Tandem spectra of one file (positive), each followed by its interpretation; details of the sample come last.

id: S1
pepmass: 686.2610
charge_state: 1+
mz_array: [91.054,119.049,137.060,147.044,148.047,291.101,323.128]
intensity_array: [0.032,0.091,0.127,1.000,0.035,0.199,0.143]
assignment: [null,"C8H7O+","C8H9O2+","C9H7O2+",null,"C19H15O3+","C20H19O4+"]
ID: C38H40NO11+; most likely C38H36O11 as [M+NH4]+. No structure assigned. Eluted at 4.5 min.

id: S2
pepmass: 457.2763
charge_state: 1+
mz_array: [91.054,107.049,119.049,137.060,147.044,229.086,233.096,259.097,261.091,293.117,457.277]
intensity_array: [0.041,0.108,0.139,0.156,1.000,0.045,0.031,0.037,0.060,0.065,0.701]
assignment: ["C7H7+","C7H7O+","C8H7O+","C8H9O2+","C9H7O2+",null,null,null,null,null,"C22H42NaO8+ (precursor)"]
ID: C22H42NaO8+; most likely C22H42O8 as [M+Na]+. No structure assigned. Likely class: Glycerolipids. Another ion of the same compound would help confirm this. Eluted at 4.5 min.

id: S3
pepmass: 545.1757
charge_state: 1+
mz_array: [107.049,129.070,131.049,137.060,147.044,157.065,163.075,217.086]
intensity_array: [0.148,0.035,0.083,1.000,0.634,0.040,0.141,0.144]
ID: Formula candidates: C17H37O17S+ (score 0.50, explains 89%); C38H25O4+ (score 0.45, explains 86%). Fragments with one fitting formula: 107.049 C7H7O+. Eluted at 4.5 min.

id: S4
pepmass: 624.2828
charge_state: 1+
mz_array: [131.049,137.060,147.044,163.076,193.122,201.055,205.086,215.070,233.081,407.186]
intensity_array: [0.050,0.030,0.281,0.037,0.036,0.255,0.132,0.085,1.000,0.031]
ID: Formula candidates: C34H42NO10+ (score 0.14, explains 100%). Eluted at 4.6 min.

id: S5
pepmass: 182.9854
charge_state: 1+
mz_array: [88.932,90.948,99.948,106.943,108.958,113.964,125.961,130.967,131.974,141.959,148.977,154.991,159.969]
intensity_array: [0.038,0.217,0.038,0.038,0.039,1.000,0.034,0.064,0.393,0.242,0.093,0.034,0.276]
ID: Probably not a sample metabolite as such: iron adduct ion, FeC5H7N2O2+. Eluted at 4.6 min.

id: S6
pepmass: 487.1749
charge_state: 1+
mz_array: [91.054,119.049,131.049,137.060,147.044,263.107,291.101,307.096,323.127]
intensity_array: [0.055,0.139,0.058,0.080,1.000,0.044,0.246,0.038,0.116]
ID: Formula candidates: C29H27O7+ (score 0.62, explains 92%); C21H31N2O9S+ (score 0.17, explains 100%). Assuming C29H27O7+: fragments: 323.127 C20H19O4+, 291.101 C19H15O3+, 263.107 C18H15O2+, 147.044 C9H7O2+, 137.060 C8H9O2+, 131.049 C9H7O+, 119.049 C8H7O+, 91.054 C7H7+. Eluted at 4.6 min.

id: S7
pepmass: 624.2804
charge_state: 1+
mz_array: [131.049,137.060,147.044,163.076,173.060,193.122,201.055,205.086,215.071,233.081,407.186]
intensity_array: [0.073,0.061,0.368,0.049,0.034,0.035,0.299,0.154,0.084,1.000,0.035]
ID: Formula candidates: C34H42NO10+ (score 0.51, explains 96%); C27H47NO13P+ (score 0.13, explains 97%). Assuming C34H42NO10+: fragments: 233.081 C13H13O4+, 215.071 C13H11O3+, 205.086 C12H13O3+, 201.055 C12H9O3+, 163.076 C10H11O2+, 147.044 C9H7O2+, 137.060 C8H9O2+, 131.049 C9H7O+. Eluted at 4.6 min.

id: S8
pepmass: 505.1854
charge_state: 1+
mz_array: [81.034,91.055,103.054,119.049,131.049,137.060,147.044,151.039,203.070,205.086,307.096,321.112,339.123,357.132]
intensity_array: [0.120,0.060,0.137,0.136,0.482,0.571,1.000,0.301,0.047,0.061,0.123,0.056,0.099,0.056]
assignment: ["C5H5O+","C7H7+","C8H7+","C8H7O+","C9H7O+","C8H9O2+","C9H7O2+","C8H7O3+","C12H11O3+","C12H13O3+","C19H15O4+","C20H17O4+","C20H19O5+","C20H21O6+"]
ID: Ion formula probably C29H29O8+. Eluted at 4.7 min.

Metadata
Organism or sample type: Cucumis melo
Mass spectrometer: Q Exactive
Treatment: Bacillus FZB42
Material: root
Study: bacterized plants
